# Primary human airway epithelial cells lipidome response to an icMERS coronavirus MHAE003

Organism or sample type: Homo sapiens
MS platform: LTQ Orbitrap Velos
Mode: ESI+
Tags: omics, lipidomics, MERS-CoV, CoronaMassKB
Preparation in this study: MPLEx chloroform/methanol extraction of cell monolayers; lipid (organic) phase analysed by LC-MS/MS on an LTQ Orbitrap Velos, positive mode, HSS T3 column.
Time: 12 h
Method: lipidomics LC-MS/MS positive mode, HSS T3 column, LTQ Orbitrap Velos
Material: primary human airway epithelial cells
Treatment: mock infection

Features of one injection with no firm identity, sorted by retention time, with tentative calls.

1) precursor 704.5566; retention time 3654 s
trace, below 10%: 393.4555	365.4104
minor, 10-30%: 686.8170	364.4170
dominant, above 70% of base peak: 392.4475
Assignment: The ion is C39H79NO7P+. This scan alone may not settle the call.

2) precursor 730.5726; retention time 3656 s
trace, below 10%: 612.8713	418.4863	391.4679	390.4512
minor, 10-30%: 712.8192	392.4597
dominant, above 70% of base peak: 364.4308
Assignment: Ion formula probably C41H81NO7P+. This scan alone may not settle the call. Some main peaks are unassigned, so the spectrum may be mixed.

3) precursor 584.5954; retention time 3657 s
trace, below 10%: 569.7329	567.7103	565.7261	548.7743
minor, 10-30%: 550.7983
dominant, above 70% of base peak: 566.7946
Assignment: Ion formula probably C37H78NO3+. This scan alone may not settle the call.

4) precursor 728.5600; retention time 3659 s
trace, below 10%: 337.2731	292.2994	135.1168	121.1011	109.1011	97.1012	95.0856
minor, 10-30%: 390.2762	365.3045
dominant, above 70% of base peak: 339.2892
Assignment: Ion formula probably C41H79NO7P+. Class: Glycerophospholipids. Estimated probability 0.64.
Peak assignments: 365.3045 C23H41O3+; 339.2892 C21H39O3+; 337.2731 C21H37O3+; 292.2994 C20H38N+; 135.1168 C10H15+; 121.1011 C9H13+; 109.1011 C8H13+; 97.1012 C7H13+; 95.0856 C7H11+

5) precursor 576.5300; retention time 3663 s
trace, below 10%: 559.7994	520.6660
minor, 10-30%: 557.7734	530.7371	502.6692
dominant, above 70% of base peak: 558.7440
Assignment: The ion is C37H70NO3+. This scan alone may not settle the call.

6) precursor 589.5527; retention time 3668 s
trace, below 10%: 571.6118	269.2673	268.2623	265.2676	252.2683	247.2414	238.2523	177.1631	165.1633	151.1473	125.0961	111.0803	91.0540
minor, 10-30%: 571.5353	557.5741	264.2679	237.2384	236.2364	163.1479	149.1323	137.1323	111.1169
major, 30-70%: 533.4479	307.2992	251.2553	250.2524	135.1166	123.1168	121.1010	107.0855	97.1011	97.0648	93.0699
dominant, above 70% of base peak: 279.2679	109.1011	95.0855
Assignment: Likely formula C39H72O3 ([M+H]+, ion C39H73O3+). Estimated probability 0.87.
Peak assignments: 307.2992 C21H39O+; 279.2679 C19H35O+; 247.2414 C18H31+; 177.1631 C13H21+; 165.1633 C12H21+; 163.1479 C12H19+; 151.1473 C11H19+; 149.1323 C11H17+; 137.1323 C10H17+; 135.1166 C10H15+; 125.0961 C8H13O+; 123.1168 C9H15+; 121.1010 C9H13+; 111.1169 C8H15+; 111.0803 C7H11O+; 109.1011 C8H13+; 107.0855 C8H11+; 97.1011 C7H13+; 97.0648 C6H9O+; 95.0855 C7H11+; 93.0699 C7H9+; 91.0540 C7H7+

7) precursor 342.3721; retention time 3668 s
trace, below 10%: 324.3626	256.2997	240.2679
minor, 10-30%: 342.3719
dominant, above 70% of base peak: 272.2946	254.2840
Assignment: The ion is C22H48NO+. This scan alone may not settle the call. Estimated probability 0.96.
Peak assignments: 342.3719 C22H48NO+ precursor; 324.3626 C22H46N+ loss of H2O; 272.2946 C17H38NO+ loss of C5H10; 256.2997 C17H38N+ loss of C5H10O; 254.2840 C17H36N+ loss of C5H12O; 240.2679 C16H34N+ loss of C6H14O

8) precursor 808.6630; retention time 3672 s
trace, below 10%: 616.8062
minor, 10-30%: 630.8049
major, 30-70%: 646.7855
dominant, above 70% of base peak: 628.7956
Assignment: The ion is C48H90NO8+. This scan alone may not settle the call. Some main peaks are unassigned, so the spectrum may be mixed.

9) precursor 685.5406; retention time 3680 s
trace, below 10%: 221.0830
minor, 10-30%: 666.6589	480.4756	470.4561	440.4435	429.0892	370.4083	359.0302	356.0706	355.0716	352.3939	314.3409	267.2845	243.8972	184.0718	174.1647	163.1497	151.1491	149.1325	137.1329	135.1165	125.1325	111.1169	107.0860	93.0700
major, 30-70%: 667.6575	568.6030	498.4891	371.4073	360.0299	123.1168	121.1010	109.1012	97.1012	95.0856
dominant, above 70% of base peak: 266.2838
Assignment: By mass alone: 151.1491 C11H19+, 149.1325 C11H17+, 137.1329 C10H17+, 135.1165 C10H15+, 125.1325 C9H17+, 123.1168 C9H15+, 121.1010 C9H13+, 111.1169 C8H15+, 109.1012 C8H13+, 107.0860 C8H11+, 97.1012 C7H13+, 95.0856 C7H11+, 93.0700 C7H9+.

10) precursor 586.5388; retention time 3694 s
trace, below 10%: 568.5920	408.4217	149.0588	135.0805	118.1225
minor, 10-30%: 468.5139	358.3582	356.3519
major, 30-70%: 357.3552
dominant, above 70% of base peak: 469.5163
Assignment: Ion formula probably C35H72NO5+.

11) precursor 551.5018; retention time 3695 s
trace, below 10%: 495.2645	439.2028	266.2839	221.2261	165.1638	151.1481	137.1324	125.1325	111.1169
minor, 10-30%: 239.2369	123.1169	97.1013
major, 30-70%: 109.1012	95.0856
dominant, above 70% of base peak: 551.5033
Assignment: The ion is C35H67O4+. Class: Glycerolipids. Estimated probability 1.00.
Peak assignments: 551.5033 C35H67O4+ precursor; 239.2369 C16H31O+; 221.2261 C16H29+; 165.1638 C12H21+; 151.1481 C11H19+; 137.1324 C10H17+; 125.1325 C9H17+; 123.1169 C9H15+; 111.1169 C8H15+; 109.1012 C8H13+; 97.1013 C7H13+; 95.0856 C7H11+

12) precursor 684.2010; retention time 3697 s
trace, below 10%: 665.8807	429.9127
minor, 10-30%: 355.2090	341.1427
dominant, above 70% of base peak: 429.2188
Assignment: Reads as siloxane background ion. This scan alone may not settle the call. Estimated probability 0.93.

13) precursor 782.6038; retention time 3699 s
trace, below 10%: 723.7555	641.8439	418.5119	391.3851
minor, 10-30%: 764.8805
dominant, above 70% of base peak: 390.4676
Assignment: Ion formula probably C45H85NO7P+. This scan alone may not settle the call. Some main peaks are unassigned, so the spectrum may be mixed.

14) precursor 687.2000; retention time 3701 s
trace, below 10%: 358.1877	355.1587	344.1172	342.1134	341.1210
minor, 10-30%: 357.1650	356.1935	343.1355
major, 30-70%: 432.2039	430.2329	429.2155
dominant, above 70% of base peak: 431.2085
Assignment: Reads as siloxane background ion. This scan alone may not settle the call. Estimated probability 0.93.

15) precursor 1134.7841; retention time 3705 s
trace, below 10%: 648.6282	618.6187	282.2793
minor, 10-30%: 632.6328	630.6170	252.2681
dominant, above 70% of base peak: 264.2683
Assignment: [M+H]+ of C60H111NO18; a weak lead is iGb3Cer d18:1/24:1, CCCCCCCCC=CCCCCCCCCCCCCCC(=O)NC(COC1OC(CO)C(OC2OC(CO)C(O)C(OC3OC(CO)C(O)C(O)C3O)C2O)C(O)C1O)C(O)C=CCCCCCCCCCCCCC or something close to it. Class: Sphingolipids. Estimated probability 0.53.
Possible structures for C60H111NO18 [M+H]+ (probability): CCCCCCCCC=CCCCCCCCCCCCCCC(=O)NC(COC1OC(CO)C(OC2OC(CO)C(OC3OC(CO)C(O)C(O)C3O)C(O)C2O)C(O)C1O)C(O)C=CCCCCCCCCCCCCC 0.30; iGb3Cer d18:1/24:1, CCCCCCCCC=CCCCCCCCCCCCCCC(=O)NC(COC1OC(CO)C(OC2OC(CO)C(O)C(OC3OC(CO)C(O)C(O)C3O)C2O)C(O)C1O)C(O)C=CCCCCCCCCCCCCC 0.22; other 0.48
Peak assignments: 648.6282 C42H82NO3+; 632.6328 C42H82NO2+; 630.6170 C42H80NO2+; 282.2793 C18H36NO+; 264.2683 C18H34N+; 252.2681 C17H34N+

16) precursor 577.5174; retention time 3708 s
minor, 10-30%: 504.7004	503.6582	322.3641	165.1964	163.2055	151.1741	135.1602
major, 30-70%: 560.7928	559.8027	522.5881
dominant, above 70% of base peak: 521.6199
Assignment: The ion is C37H69O4+. This scan alone may not settle the call.
